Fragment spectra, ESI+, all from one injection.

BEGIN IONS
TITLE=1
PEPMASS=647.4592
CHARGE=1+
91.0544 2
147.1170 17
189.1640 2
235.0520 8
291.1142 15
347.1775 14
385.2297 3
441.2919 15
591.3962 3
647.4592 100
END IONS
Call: [M+H]+ of C42H63O3P; best candidate, uncertain: Irgafos 168, CC(C)(C)c1ccc(OP(Oc2ccc(C(C)(C)C)cc2C(C)(C)C)Oc2ccc(C(C)(C)C)cc2C(C)(C)C)c(C(C)(C)C)c1. Confidence 0.62. Observed at 6.7 min.
Possible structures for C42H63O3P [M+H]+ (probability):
Irgafos 168, CC(C)(C)c1ccc(OP(Oc2ccc(C(C)(C)C)cc2C(C)(C)C)Oc2ccc(C(C)(C)C)cc2C(C)(C)C)c(C(C)(C)C)c1: 62%
tris(3,5-ditert-butylphenyl) phosphite, CC(C)(C)c1cc(OP(Oc2cc(C(C)(C)C)cc(C(C)(C)C)c2)Oc2cc(C(C)(C)C)cc(C(C)(C)C)c2)cc(C(C)(C)C)c1: 4%
none of these: 34%

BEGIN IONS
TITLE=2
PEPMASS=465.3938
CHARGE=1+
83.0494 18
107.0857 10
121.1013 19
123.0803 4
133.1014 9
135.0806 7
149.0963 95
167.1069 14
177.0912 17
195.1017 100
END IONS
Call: Best ion formula, uncertain: C29H53O4+. Confidence 0.58. Observed at 6.7 min.

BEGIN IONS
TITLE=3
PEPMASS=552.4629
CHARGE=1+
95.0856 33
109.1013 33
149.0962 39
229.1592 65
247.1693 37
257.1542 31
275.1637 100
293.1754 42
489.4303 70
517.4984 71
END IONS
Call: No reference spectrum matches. No formula scored well. Low-mass fragments fit 109.1013 C8H13+, 95.0856 C7H11+. Observed at 6.7 min.

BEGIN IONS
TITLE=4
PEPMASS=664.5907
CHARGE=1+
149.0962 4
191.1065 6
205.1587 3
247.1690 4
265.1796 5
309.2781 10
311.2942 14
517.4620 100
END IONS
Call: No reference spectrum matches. Formula candidates: C41H78NO5+ (score 0.44, explains 97%). Observed at 6.7 min.

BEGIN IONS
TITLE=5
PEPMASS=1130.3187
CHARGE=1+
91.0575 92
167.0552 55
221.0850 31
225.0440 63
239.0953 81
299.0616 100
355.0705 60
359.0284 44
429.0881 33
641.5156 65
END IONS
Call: Likely siloxane background ion. Confidence 0.95. Observed at 6.7 min.

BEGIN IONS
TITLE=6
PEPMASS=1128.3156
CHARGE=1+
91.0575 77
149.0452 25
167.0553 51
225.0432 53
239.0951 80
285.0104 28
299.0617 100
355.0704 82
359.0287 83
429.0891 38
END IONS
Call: Likely siloxane background ion. Confidence 0.95. Observed at 6.8 min.

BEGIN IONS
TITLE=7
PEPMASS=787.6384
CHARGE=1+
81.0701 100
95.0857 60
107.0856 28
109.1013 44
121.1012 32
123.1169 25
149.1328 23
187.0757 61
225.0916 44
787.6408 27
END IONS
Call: Ion C56H83O2+, likely [M+H]+ of C56H82O2; structure open. Confidence 0.82. Observed at 6.8 min.
Possible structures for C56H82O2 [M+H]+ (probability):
beta-dihydromenaquinone-9, CC(C)=CCCC(C)=CCCC(C)=CCCC(C)=CCCC(C)=CCCC(C)=CCCC(C)=CCCC(C)CCCC(C)=CCC1=C(C)C(=O)c2ccccc2C1=O: 16%
none of these: 84%

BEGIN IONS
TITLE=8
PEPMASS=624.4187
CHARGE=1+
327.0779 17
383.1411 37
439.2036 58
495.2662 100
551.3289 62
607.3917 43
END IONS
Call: Best ion formula, uncertain: C38H59NO4P+. Confidence 0.64. Observed at 6.9 min.
Possible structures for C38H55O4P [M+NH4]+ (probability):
CC(C)(C)c1ccc(OP(=O)(Oc2ccc(C(C)(C)C)cc2C(C)(C)C)Oc2ccc(C(C)(C)C)cc2C(C)(C)C)cc1 (in silico): 17%
none of these: 83%

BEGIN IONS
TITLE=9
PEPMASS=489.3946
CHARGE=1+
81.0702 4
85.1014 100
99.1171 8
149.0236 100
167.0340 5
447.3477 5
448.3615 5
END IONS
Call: Best ion formula, uncertain: C31H53O4+. Confidence 0.85. Observed at 6.9 min.

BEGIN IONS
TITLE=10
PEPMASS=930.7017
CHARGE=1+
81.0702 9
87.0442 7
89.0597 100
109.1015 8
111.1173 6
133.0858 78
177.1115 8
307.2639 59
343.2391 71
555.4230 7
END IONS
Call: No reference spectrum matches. No formula scored well. Low-mass fragments fit 109.1015 C8H13+, 89.0597 C4H9O2+, 81.0702 C6H9+. Often a marker: 89.0597 (polyethylene glycol unit); isomers are possible. Observed at 6.9 min.

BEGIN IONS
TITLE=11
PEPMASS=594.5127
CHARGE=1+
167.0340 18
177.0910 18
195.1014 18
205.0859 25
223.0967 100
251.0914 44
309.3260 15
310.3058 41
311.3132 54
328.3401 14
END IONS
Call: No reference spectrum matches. No formula scored well. Observed at 7.0 min.

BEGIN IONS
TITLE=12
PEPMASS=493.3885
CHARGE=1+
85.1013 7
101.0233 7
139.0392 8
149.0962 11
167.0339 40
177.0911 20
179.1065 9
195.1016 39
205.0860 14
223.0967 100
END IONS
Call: Best ion formula, uncertain: C30H53O5+. Confidence 0.84. Observed at 7.0 min.

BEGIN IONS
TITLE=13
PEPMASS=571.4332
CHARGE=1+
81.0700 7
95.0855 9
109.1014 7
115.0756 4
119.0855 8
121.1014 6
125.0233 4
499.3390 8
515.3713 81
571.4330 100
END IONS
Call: Best ion formula, uncertain: C34H60NaO5+. Confidence 0.61. Observed at 7.0 min.
Possible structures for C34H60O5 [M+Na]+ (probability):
COC1CCC2(C)C(C1)CC(OC)C1C2CC(OC)C2(C)C(C(C)CC(C)C(C)C(=O)OC(C)(C)C)CCC12: 10%
none of these: 90%

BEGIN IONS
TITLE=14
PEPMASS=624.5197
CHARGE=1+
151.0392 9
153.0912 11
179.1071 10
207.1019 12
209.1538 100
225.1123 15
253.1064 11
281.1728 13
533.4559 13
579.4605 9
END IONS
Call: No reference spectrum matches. Formula candidates: C37H70NO6+ (score 0.75, explains 88%). If right, neutral C37H66O6, [M+NH4]+. Neutral losses: C3H9NO2 to 533.4559. Observed at 7.0 min.

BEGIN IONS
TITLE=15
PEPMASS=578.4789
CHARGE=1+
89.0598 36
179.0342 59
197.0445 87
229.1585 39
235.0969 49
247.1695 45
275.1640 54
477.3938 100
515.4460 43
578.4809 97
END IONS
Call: Best ion formula, uncertain: C35H64NO5+. Confidence 0.79. Observed at 7.0 min.

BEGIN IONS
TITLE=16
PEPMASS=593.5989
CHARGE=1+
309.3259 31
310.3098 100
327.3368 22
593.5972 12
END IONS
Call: Likely CCCCCCCCCCCCCCCCCC(=O)NCCNC(=O)CCCCCCCCCCCCCCCCC or a close isomer (C38H76N2O2, [M+H]+). Confidence 0.75. Observed at 7.0 min.
Possible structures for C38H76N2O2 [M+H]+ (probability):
CCCCCCCCCCCCCCCCCC(=O)NCCNC(=O)CCCCCCCCCCCCCCCCC: 75%
none of these: 25%

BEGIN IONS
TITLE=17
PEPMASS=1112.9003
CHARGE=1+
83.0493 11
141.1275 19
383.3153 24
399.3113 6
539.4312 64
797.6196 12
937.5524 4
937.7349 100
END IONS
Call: Ion C64H122NO13+, likely [M+NH4]+ of C64H118O13; structure open. Confidence 0.80. Observed at 7.0 min.
Possible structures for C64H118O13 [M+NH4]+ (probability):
CCCCCCCCC(=O)OCC(COCC(COC(=O)CCCCCCCC)(COC(=O)CCCCCCCC)COC(=O)CCCCCCCC)(COC(=O)CCCCCCCC)COC(=O)CCCCCCCC: 35%
CC(C)CCCCCC(=O)OCC(COCC(COC(=O)CCCCCC(C)C)(COC(=O)CCCCCC(C)C)COC(=O)CCCCCC(C)C)(COC(=O)CCCCCC(C)C)COC(=O)CCCCCC(C)C: 26%
CC(CC(=O)OCC(COCC(COC(=O)CC(C)CC(C)(C)C)(COC(=O)CC(C)CC(C)(C)C)COC(=O)CC(C)CC(C)(C)C)(COC(=O)CC(C)CC(C)(C)C)COC(=O)CC(C)CC(C)(C)C)CC(C)(C)C: 6%
none of these: 33%

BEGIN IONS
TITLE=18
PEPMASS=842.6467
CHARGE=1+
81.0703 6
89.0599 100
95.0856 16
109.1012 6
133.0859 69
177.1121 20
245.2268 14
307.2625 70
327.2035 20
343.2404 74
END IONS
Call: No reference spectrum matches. No formula scored well. Low-mass fragments fit 95.0856 C7H11+, 89.0599 C4H9O2+, 81.0703 C6H9+. Often a marker: 89.0599 (polyethylene glycol unit); isomers are possible. Observed at 7.0 min.

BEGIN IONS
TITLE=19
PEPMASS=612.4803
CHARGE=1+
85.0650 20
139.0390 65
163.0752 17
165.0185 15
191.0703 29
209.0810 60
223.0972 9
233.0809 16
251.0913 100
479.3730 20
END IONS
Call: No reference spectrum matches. No formula scored well. Low-mass fragments fit 85.0650 C5H9O+. Observed at 7.1 min.

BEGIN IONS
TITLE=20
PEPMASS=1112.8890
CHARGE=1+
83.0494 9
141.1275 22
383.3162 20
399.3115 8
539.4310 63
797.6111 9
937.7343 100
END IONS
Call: Ion C64H122NO13+, likely [M+NH4]+ of C64H118O13; structure open. Likely class: Carboxylic acids and derivatives. Confidence 0.80. Observed at 7.1 min.
Possible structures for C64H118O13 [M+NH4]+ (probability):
CCCCCCCCC(=O)OCC(COCC(COC(=O)CCCCCCCC)(COC(=O)CCCCCCCC)COC(=O)CCCCCCCC)(COC(=O)CCCCCCCC)COC(=O)CCCCCCCC: 35%
CC(C)CCCCCC(=O)OCC(COCC(COC(=O)CCCCCC(C)C)(COC(=O)CCCCCC(C)C)COC(=O)CCCCCC(C)C)(COC(=O)CCCCCC(C)C)COC(=O)CCCCCC(C)C: 26%
CC(CC(=O)OCC(COCC(COC(=O)CC(C)CC(C)(C)C)(COC(=O)CC(C)CC(C)(C)C)COC(=O)CC(C)CC(C)(C)C)(COC(=O)CC(C)CC(C)(C)C)COC(=O)CC(C)CC(C)(C)C)CC(C)(C)C: 6%
none of these: 33%

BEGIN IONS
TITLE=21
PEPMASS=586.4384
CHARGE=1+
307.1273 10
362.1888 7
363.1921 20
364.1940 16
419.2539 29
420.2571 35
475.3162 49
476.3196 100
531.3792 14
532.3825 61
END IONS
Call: Best ion formula, uncertain: C36H61NO3P+. A better scan would help confirm this. Some main peaks are unassigned, so the spectrum may be mixed. Observed at 7.1 min.

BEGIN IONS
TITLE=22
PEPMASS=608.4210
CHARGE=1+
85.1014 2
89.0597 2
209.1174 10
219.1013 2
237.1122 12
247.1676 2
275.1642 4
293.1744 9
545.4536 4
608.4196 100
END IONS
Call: Best ion formula, uncertain: C36H60NNaO3P+. Another ion of the same compound would help confirm this. Observed at 7.1 min.

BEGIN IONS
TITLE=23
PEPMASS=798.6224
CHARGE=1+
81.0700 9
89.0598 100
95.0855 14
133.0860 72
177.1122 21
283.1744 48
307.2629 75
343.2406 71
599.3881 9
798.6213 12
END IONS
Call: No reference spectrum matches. No formula scored well. Low-mass fragments fit 95.0855 C7H11+, 89.0598 C4H9O2+, 81.0700 C6H9+. Often a marker: 89.0598 (polyethylene glycol unit); isomers are possible. Observed at 7.1 min.

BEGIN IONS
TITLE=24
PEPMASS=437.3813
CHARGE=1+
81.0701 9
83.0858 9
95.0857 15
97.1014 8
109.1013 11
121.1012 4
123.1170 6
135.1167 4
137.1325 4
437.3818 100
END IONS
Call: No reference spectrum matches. Formula candidates: C28H53OS+ (score 0.37, explains 88%). Low-mass fragments fit 109.1013 C8H13+, 95.0857 C7H11+, 81.0701 C6H9+. Observed at 7.1 min.

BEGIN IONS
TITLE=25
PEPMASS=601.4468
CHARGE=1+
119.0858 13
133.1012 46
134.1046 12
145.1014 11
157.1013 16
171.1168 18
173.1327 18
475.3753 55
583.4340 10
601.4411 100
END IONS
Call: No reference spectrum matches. No formula scored well. Low-mass fragments fit 173.1327 C13H17+, 171.1168 C13H15+, 133.1012 C10H13+. Observed at 7.2 min.

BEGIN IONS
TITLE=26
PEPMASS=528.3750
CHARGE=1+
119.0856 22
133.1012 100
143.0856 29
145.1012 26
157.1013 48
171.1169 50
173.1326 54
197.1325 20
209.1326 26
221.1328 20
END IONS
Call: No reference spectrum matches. Formula candidates: C25H54NO10+ (score 0.29, explains 96%). Low-mass fragments fit 173.1326 C13H17+, 171.1169 C13H15+, 133.1012 C10H13+. Observed at 7.2 min.

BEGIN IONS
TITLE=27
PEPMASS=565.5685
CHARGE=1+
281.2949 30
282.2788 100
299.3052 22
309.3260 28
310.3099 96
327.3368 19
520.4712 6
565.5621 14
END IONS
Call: Likely N-[2-(hexadecanoylamino)ethyl]octadecanamide, CCCCCCCCCCCCCCCCCC(=O)NCCNC(=O)CCCCCCCCCCCCCCC or a close isomer (C36H72N2O2, [M+H]+). Confidence 0.73. Observed at 7.2 min.
Possible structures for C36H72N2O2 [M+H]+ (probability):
N-[2-(hexadecanoylamino)ethyl]octadecanamide, CCCCCCCCCCCCCCCCCC(=O)NCCNC(=O)CCCCCCCCCCCCCCC: 73%
none of these: 27%

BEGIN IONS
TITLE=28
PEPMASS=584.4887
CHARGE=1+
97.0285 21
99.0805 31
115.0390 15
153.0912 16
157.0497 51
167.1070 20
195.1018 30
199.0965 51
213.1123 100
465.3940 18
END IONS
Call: Ion C34H66NO6+, likely [M+NH4]+ of C34H62O6; structure open. Confidence 0.82. Observed at 7.3 min.

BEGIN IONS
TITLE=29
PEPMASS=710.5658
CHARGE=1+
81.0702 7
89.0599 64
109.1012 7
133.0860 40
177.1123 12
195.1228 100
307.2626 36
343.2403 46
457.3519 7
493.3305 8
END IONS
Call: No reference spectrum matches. No formula scored well. Low-mass fragments fit 109.1012 C8H13+, 89.0599 C4H9O2+, 81.0702 C6H9+. Often a marker: 89.0599 (polyethylene glycol unit); isomers are possible. Observed at 7.3 min.

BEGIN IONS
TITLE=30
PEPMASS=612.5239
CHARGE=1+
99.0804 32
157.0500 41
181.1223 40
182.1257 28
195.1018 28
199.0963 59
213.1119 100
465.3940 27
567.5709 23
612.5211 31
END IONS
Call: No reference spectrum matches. No formula scored well. Observed at 7.3 min.

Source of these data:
Organism or sample type: Amycolatopsis
Acquired on: Q-Exactive
Preparation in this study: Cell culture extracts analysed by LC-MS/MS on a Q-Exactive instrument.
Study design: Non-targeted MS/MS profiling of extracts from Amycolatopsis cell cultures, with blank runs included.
Method: Q-Exactive LC-MS/MS
Material: cell culture extract
Project: Amycolatopsis Extracts
MassIVE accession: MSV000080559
